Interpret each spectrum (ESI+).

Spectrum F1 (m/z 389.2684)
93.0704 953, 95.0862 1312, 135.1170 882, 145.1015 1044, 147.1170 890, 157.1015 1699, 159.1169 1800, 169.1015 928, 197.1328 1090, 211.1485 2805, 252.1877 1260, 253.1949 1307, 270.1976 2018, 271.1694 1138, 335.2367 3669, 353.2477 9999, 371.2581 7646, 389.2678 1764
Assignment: Likely CC(CCC(=O)O)C1CCC2C3C(O)C(O)C4CC(O)CCC4(C)C3CC(O)C12C or a close isomer (C24H40O6, [M+H-2H2O]+). Likely class: Steroids and steroid derivatives. (p = 0.83). Retention time: 241 s.
Peaks:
- 93.0704 = C7H9+
- 95.0862 = C7H11+
- 135.1170 = C10H15+
- 145.1015 = C11H13+
- 147.1170 = C11H15+
- 157.1015 = C12H13+
- 159.1169 = C12H15+
- 169.1015 = C13H13+
- 197.1328 = C15H17+
- 211.1485 = C16H19+
- 252.1877 = C19H24+•
- 253.1949 = C19H25+
- 270.1976 = C19H26O+•
- 271.1694 = C18H23O2+
- 353.2477 = C24H33O2+ (loss of 2 H2O)
- 371.2581 = C24H35O3+ (loss of H2O)
- 389.2678 = precursor
Possible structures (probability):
- 3beta,7alpha,12alpha-Trihydroxychol-5-en-24-oic Acid, CC(CCC(=O)O)C1CCC2C3C(O)C=C4CC(O)CCC4(C)C3CC(O)C12C as [M+H-H2O]+: 0.11
- CC(CCC(=O)O)C1CCC2C3C(O)C(O)C4CC(O)CCC4(C)C3CC(O)C12C as [M+H-2H2O]+: 0.05
- CC(CCC(=O)O)C1CCC2C3C(=O)C(O)C4CC(O)CCC4(C)C3CCC12C as [M+H-H2O]+: 0.04
- none of these: 0.80

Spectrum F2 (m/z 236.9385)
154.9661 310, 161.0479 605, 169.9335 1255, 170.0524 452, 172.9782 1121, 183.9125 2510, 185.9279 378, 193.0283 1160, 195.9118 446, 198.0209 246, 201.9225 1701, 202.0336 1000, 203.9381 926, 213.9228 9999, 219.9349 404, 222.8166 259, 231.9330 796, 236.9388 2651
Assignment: Likely inorganic or metal-containing ion. (p = 0.80). Retention time: 243 s.

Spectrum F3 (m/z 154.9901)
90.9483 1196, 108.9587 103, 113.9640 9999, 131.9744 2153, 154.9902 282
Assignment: Likely inorganic or metal-containing ion. (p = 0.80). Retention time: 243 s.

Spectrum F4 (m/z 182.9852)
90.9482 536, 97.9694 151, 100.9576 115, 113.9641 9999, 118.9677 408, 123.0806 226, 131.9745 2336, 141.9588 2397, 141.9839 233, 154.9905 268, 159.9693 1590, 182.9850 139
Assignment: Likely inorganic or metal-containing ion. (p = 0.80). Retention time: 244 s.

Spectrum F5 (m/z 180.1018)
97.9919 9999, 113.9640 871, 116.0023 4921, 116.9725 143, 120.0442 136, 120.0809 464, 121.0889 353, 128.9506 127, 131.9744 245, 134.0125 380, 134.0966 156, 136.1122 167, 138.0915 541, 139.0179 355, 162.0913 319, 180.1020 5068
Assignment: Ion formula probably C10H14NO2+. Some main peaks are unassigned, so the spectrum may be mixed. Retention time: 245 s.

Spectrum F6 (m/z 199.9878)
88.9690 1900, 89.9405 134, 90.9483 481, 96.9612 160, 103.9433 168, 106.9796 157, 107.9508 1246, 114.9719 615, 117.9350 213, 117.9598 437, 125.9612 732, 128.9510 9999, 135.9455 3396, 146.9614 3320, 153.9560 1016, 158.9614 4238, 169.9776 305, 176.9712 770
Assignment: Likely inorganic or metal-containing ion. (p = 0.80). Retention time: 246 s.

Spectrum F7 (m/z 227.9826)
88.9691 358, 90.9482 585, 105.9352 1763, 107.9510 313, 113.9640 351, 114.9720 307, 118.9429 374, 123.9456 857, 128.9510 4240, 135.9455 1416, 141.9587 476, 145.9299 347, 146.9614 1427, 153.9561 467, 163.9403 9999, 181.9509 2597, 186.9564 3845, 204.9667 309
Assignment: Likely inorganic or metal-containing ion. (p = 0.80). Retention time: 246 s.

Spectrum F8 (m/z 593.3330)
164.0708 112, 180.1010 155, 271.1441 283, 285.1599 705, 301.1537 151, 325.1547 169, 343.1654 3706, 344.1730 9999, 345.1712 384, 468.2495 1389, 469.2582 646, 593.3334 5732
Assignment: Likely formula C33H44N4O6 ([M+H]+, ion C33H45N4O6+). Likely class: Tetrapyrroles and derivatives. (p = 0.74). Retention time: 247 s.
Peaks:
- 285.1599 = C17H21N2O2+
- 343.1654 = C19H23N2O4+
- 344.1730 = C19H24N2O4+•
- 468.2495 = C26H34N3O5+
- 593.3334 = precursor
Possible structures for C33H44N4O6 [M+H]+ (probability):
- CCC1=C(C)C(Cc2[nH]c(C=C3N=C(CC4NC(=O)C(C)C4CC)C(C)=C3CCC(=O)O)c(CCC(=O)O)c2C)NC1=O (in silico): 0.16
- none of these: 0.84

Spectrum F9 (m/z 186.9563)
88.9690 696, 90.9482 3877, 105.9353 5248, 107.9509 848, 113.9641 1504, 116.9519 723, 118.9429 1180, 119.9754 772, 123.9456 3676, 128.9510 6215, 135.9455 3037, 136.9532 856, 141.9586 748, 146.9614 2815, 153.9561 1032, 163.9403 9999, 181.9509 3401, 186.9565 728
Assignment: Likely inorganic or metal-containing ion. (p = 0.80). Retention time: 247 s.

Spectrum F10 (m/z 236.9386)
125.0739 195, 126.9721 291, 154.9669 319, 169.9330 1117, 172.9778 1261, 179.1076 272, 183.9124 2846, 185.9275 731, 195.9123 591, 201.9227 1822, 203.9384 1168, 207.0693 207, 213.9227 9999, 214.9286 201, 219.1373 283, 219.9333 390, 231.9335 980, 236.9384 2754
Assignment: Likely inorganic or metal-containing ion. (p = 0.80). Retention time: 248 s.

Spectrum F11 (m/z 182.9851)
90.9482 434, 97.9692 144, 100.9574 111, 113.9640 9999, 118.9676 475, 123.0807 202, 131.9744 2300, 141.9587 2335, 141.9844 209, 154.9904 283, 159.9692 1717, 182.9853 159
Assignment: Likely inorganic or metal-containing ion. (p = 0.80). Retention time: 250 s.

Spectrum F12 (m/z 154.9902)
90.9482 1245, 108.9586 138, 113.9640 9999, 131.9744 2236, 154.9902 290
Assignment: Likely inorganic or metal-containing ion. (p = 0.80). Retention time: 250 s.

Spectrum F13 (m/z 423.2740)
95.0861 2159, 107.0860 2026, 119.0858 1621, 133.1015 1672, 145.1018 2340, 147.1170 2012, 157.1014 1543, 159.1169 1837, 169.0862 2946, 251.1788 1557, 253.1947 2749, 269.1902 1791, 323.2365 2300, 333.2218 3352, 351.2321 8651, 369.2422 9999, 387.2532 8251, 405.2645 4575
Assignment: Likely formula C24H38O6 ([M+H]+, ion C24H39O6+). Likely class: Steroids and steroid derivatives. (p = 0.87). Retention time: 250 s.
Peaks:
- 95.0861 = C7H11+
- 107.0860 = C8H11+
- 119.0858 = C9H11+
- 133.1015 = C10H13+
- 145.1018 = C11H13+
- 147.1170 = C11H15+
- 157.1014 = C12H13+
- 159.1169 = C12H15+
- 169.0862 = C9H13O3+
- 333.2218 = C24H29O+ (loss of H10O5)
- 351.2321 = C24H31O2+ (loss of H8O4)
- 387.2532 = C24H35O4+ (loss of 2 H2O)
- 405.2645 = C24H37O5+ (loss of H2O)
Possible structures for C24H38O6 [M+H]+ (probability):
- CC(CCC(=O)O)C1CCC2C3C(O)CC4CC(O)CCC4(C)C3C(=O)C(O)C12C: 0.17
- CC(CCC(=O)O)C1CCC2C3C(=O)C(O)C4CC(O)CCC4(C)C3CC(O)C12C: 0.13
- none of these: 0.70

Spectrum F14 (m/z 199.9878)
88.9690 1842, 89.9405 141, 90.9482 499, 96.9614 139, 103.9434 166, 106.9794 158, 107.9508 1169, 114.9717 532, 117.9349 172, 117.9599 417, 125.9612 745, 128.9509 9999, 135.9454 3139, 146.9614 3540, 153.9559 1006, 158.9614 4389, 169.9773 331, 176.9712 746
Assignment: Likely inorganic or metal-containing ion. (p = 0.80). Retention time: 251 s.

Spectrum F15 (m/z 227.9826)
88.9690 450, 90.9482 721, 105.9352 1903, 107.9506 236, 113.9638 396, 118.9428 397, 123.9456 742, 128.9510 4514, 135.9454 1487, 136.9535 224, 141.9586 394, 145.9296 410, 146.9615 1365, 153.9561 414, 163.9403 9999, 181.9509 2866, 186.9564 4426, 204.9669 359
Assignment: Likely inorganic or metal-containing ion. (p = 0.80). Retention time: 252 s.

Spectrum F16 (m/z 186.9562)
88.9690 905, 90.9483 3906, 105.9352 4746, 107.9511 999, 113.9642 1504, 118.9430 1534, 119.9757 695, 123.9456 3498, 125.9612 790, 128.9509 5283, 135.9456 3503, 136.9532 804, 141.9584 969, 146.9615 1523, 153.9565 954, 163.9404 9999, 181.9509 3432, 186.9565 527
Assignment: Likely inorganic or metal-containing ion. (p = 0.80). Retention time: 254 s.

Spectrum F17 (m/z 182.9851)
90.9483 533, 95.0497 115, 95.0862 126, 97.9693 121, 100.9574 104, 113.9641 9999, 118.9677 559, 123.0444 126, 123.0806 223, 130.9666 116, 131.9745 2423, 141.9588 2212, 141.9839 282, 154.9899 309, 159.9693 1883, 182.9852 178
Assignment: Likely inorganic or metal-containing ion. (p = 0.80). Retention time: 256 s.

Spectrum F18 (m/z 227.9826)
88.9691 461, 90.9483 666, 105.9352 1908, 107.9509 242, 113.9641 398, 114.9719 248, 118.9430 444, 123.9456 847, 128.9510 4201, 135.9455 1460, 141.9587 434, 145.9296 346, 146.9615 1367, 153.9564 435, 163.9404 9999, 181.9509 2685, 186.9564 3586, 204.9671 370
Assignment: Likely inorganic or metal-containing ion. (p = 0.80). Retention time: 257 s.

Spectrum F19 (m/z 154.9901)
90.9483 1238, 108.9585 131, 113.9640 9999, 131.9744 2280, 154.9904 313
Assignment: Likely inorganic or metal-containing ion. (p = 0.80). Retention time: 259 s.

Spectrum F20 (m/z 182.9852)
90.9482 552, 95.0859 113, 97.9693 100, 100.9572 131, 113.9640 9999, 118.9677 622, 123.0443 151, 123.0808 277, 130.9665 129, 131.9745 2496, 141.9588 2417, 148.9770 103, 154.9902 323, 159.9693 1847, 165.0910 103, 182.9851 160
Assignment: Likely inorganic or metal-containing ion. (p = 0.80). Retention time: 261 s.

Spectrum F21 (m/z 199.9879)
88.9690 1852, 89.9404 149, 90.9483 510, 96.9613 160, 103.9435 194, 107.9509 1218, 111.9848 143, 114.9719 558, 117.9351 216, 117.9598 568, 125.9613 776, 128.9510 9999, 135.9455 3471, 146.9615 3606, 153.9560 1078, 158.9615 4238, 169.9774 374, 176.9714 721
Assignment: Likely inorganic or metal-containing ion. (p = 0.80). Retention time: 263 s.

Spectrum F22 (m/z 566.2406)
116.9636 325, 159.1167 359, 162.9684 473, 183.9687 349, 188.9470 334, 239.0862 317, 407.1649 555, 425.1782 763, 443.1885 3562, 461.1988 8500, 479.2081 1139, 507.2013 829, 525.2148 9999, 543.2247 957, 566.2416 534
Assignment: Ranked ion formulas (unconfirmed): C26H43NNaO7P2+, score 0.15. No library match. Retention time: 267 s.

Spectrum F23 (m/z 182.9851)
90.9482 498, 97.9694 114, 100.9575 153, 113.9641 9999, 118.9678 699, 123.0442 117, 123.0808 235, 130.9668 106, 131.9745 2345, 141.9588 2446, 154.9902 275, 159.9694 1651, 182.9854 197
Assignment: Likely inorganic or metal-containing ion. (p = 0.80). Retention time: 267 s.

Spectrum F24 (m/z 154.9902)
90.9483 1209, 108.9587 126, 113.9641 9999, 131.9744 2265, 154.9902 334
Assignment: Likely inorganic or metal-containing ion. (p = 0.80). Retention time: 267 s.

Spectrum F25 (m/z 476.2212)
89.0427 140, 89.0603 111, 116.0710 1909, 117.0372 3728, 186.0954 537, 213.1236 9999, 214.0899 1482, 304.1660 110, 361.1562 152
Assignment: Ion formula probably C24H34N3O5S+. Likely class: Polypeptides. (p = 0.84). Retention time: 267 s.
Peaks:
- 116.0710 = C5H10NO2+
- 117.0372 = C5H9OS+
- 186.0954 = C9H16NOS+
- 213.1236 = C10H17N2O3+
- 214.0899 = C10H16NO2S+

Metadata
Organism or sample type: Mus musculus
Acquired on: Q Exactive
Preparation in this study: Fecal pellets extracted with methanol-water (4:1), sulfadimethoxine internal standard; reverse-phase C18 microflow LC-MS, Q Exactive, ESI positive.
Time: day 4
Diet phase: returned to normal diet
Health: healthy
Method: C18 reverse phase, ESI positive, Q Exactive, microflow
Extract: methanol-water (4:1)
Treatment: normal diet (control)
Material: feces
Dataset: 09182020 Mouse diet study microflow
